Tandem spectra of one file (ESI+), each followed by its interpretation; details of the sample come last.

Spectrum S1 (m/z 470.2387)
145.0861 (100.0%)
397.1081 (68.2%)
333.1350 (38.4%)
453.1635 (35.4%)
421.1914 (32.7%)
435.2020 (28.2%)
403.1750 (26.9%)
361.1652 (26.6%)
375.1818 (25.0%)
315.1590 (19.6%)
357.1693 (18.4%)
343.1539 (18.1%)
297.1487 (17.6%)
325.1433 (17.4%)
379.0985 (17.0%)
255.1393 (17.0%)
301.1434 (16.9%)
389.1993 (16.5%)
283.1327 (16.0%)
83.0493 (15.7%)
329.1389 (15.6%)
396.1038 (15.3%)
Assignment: Likely formula C23H32O9 ([M+NH4]+, ion C23H36NO9+). RT 8.4 min.

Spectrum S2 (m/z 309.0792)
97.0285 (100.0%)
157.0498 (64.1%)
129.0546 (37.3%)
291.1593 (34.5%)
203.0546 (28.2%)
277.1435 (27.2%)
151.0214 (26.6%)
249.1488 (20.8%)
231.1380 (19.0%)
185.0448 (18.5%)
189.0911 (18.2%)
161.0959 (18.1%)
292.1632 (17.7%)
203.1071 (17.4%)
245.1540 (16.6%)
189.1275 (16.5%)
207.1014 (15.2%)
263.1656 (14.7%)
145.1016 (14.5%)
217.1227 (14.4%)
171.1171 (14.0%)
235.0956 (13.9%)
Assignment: Best ion formula, uncertain: C15H17O5S+. RT 8.5 min.
Peak formulas, by exact mass: 97.0285 C5H5O2+ | 129.0546 C6H9O3+ | 145.1016 C11H13+ | 151.0214 C8H7OS+ | 157.0498 C7H9O4+ | 161.0959 C11H13O+ | 171.1171 C13H15+ | 185.0448 C8H9O5+ | 189.0911 C12H13O2+ | 189.1275 C13H17O+ | 203.1071 C13H15O2+ | 207.1014 C12H15O3+ | 217.1227 C14H17O2+ loss of CO3S

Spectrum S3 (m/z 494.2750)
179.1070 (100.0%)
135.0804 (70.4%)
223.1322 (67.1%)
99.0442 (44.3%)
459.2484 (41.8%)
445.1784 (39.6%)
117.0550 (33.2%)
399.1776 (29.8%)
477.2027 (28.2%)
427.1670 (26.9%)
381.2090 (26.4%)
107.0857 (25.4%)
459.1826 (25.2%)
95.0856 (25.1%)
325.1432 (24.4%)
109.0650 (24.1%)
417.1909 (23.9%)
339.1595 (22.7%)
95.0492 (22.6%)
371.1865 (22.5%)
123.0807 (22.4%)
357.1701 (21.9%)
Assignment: Best ion formula, uncertain: C26H40NO8+. RT 8.5 min.
Peak formulas, by exact mass: 95.0492 C6H7O+ | 95.0856 C7H11+ | 99.0442 C5H7O2+ | 107.0857 C8H11+ | 109.0650 C7H9O+ | 117.0550 C5H9O3+ | 123.0807 C8H11O+ | 135.0804 C9H11O+ | 179.1070 C11H15O2+ | 223.1322 C13H19O3+ | 417.1909 C23H29O7+ loss of C3H11NO

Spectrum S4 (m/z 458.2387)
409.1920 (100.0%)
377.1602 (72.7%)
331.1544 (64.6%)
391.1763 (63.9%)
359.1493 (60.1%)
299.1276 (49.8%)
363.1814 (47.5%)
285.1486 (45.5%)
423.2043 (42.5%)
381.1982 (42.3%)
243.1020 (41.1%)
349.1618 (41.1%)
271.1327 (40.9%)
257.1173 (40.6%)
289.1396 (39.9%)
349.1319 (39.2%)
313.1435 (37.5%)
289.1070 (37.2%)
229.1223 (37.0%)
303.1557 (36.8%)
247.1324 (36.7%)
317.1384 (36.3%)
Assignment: Likely formula C22H32O9 ([M+NH4]+, ion C22H36NO9+). RT 8.6 min.

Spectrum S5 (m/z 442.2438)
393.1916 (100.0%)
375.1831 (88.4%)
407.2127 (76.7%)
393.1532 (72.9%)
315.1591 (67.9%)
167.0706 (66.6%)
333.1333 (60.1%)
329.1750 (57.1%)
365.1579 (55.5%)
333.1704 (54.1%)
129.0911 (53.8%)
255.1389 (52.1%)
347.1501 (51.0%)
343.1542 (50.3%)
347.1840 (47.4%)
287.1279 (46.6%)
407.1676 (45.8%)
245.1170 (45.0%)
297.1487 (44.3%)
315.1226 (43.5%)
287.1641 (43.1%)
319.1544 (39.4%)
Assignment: Likely formula C22H32O8 ([M+NH4]+, ion C22H36NO8+). RT 8.6 min.

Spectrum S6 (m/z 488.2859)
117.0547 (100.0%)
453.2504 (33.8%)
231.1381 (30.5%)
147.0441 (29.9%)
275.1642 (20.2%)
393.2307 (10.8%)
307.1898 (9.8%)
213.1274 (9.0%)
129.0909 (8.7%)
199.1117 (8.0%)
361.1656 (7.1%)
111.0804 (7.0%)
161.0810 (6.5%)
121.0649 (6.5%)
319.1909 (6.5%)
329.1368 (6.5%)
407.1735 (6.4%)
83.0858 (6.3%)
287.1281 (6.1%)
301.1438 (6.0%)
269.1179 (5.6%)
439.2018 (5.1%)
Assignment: Likely formula C24H38O9 ([M+NH4]+, ion C24H42NO9+). RT 8.7 min.
Peak formulas, by exact mass: 83.0858 C6H11+ | 111.0804 C7H11O+ | 117.0547 C5H9O3+ | 121.0649 C8H9O+ | 129.0909 C7H13O2+ | 147.0441 C9H7O2+ | 161.0810 C7H13O4+ | 199.1117 C14H15O+ | 213.1274 C15H17O+ | 231.1381 C15H19O2+ | 307.1898 C18H27O4+

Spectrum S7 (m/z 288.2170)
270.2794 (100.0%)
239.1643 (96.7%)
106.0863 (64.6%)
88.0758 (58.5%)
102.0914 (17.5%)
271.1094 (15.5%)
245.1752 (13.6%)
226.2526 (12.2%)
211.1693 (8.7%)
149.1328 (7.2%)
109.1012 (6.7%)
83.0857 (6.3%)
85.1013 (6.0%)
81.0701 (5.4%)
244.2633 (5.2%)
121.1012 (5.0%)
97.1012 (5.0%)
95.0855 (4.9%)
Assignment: Best ion formula, uncertain: C15H30NO4+. RT 8.9 min.
Peak formulas, by exact mass: 81.0701 C6H9+ | 83.0857 C6H11+ | 85.1013 C6H13+ | 88.0758 C4H10NO+ | 95.0855 C7H11+ | 97.1012 C7H13+ | 102.0914 C5H12NO+ | 106.0863 C4H12NO2+ | 109.1012 C8H13+ | 121.1012 C9H13+ | 149.1328 C11H17+ | 211.1693 C13H23O2+ loss of C2H7NO2 | 239.1643 C14H23O3+ loss of CH7NO | 245.1752 C13H25O4+ loss of C2H5N

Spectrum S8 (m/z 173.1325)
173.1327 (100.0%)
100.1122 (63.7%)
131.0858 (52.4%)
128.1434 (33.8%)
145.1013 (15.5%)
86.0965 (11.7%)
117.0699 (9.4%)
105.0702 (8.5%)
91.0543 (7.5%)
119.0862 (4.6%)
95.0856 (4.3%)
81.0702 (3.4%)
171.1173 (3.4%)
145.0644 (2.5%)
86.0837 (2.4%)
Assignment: Losses from the precursor: C2H4 to 145.1013, C3H6 to 131.0858, C4H8 to 117.0699, C5H8 to 105.0702. Small ions: 171.1173 C13H15+, 145.1013 C11H13+, 131.0858 C10H11+, 117.0699 C9H9+, 105.0702 C8H9+, 95.0856 C7H11+, 91.0543 C7H7+, 81.0702 C6H9+. RT 9.0 min.

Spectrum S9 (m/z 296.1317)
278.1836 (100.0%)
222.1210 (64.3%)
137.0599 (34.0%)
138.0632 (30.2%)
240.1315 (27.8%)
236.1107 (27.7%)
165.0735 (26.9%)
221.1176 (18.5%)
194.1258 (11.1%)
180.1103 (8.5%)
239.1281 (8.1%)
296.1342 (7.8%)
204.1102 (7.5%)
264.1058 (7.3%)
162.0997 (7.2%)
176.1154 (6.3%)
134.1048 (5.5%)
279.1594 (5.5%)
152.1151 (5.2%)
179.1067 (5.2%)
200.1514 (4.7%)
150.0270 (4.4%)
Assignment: Best ion formula, uncertain: C15H22NO3S+. This scan alone may not settle the call. Much of the strong signal is not assigned to this ion. RT 9.1 min.

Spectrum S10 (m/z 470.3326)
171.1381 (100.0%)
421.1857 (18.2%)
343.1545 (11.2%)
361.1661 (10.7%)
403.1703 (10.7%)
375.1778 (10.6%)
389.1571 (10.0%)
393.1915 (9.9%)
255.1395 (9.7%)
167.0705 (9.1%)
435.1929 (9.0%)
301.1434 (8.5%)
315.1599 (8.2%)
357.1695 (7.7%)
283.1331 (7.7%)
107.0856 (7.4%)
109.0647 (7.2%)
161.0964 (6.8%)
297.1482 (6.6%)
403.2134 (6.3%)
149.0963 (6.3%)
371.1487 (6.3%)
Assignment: Small ions: 171.1381 C10H19O2+, 167.0705 C9H11O3+, 149.0963 C10H13O+, 109.0647 C7H9O+, 107.0856 C8H11+. RT 9.1 min.

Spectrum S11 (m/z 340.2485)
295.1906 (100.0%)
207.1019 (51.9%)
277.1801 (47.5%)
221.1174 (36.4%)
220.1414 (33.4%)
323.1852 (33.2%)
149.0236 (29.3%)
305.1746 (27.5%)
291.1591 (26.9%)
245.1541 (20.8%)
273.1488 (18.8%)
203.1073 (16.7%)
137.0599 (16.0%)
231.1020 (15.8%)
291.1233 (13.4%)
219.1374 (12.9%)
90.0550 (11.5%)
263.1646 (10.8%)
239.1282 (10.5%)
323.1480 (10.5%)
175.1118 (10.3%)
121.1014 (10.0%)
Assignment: Ion formula C19H34NO4+; adduct and structure open. Much of the strong signal is not assigned to this ion. RT 9.1 min.

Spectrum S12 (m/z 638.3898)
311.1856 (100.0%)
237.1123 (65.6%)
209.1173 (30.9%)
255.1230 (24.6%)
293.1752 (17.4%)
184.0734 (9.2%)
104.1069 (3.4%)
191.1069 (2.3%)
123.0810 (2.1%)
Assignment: Best ion formula, uncertain: C34H56NO10+. Another ion of the same compound would help confirm this. RT 9.2 min.
Peak formulas, by exact mass: 209.1173 C12H17O3+ | 237.1123 C13H17O4+ | 255.1230 C13H19O5+ | 293.1752 C17H25O4+ | 311.1856 C17H27O5+

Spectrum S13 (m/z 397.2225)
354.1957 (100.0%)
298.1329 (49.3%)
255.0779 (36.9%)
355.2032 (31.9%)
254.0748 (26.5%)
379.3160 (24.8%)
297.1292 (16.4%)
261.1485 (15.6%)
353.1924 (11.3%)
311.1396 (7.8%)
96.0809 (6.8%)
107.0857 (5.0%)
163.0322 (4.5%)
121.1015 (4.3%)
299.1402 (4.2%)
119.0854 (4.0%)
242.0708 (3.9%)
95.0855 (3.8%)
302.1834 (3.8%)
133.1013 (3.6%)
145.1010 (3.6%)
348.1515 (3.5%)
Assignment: Best ion formula, uncertain: C21H33O7+. This spectrum alone may not be enough to confirm it. Much of the strong signal is not assigned to this ion. RT 9.4 min.

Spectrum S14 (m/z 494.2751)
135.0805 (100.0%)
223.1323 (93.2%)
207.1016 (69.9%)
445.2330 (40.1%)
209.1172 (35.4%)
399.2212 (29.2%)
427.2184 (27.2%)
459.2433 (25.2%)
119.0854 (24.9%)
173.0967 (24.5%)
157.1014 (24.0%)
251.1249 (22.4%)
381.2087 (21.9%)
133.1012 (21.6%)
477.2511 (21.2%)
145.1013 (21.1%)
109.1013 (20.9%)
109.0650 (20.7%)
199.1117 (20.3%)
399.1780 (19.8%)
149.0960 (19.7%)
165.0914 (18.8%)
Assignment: Best ion formula, uncertain: C26H40NO8+. RT 9.4 min.
Peak formulas, by exact mass: 109.0650 C7H9O+ | 109.1013 C8H13+ | 119.0854 C9H11+ | 133.1012 C10H13+ | 135.0805 C9H11O+ | 145.1013 C11H13+ | 149.0960 C10H13O+ | 157.1014 C12H13+ | 165.0914 C10H13O2+ | 173.0967 C12H13O+ | 199.1117 C14H15O+ | 207.1016 C12H15O3+ | 209.1172 C12H17O3+ | 223.1323 C13H19O3+

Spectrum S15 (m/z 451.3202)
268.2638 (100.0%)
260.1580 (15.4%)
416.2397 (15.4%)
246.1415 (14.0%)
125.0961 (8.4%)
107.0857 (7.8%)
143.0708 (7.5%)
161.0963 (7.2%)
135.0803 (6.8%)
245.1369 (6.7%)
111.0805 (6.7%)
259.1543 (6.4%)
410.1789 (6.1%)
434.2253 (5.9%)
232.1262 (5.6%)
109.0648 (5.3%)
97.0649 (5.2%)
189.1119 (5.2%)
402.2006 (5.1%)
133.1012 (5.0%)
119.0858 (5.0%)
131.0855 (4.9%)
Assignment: Small ions: 143.0708 C7H11O3+, 135.0803 C9H11O+, 133.1012 C10H13+, 125.0961 C8H13O+, 119.0858 C9H11+, 111.0805 C7H11O+, 109.0648 C7H9O+, 107.0857 C8H11+, 97.0649 C6H9O+. RT 9.4 min.

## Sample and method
Source given for the study: Ocean Environmental Samples
MS platform: Q Exactive
Method: Q Exactive LC-MS
Data set: 220420 PlumesBlooms EnvMetabOrbi
Accession: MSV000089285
